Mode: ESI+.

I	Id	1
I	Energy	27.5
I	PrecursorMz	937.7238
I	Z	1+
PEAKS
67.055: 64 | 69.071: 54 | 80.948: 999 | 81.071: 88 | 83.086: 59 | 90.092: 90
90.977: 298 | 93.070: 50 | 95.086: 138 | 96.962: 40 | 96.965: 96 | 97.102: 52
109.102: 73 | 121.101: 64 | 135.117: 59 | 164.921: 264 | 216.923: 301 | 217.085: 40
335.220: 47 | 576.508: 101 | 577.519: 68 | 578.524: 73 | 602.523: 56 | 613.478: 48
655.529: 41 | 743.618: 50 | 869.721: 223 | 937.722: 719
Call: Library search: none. No confident formula. By mass alone: 109.102 C8H13+, 97.102 C7H13+, 95.086 C7H11+, 93.070 C7H9+, 90.092 C4H12NO+, 83.086 C6H11+, 81.071 C6H9+, 69.071 C5H9+, 67.055 C5H7+. Retention time: 1033 s.

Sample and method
Sample origin: Homo sapiens
Instrument: Thermo Q Exactive Orbitrap
Run details: material: adipose tissue; extract: hexane phase (neutral lipids); clinical group: healthy; sample source: Abdominal WAT; extraction phase: HEX
Title: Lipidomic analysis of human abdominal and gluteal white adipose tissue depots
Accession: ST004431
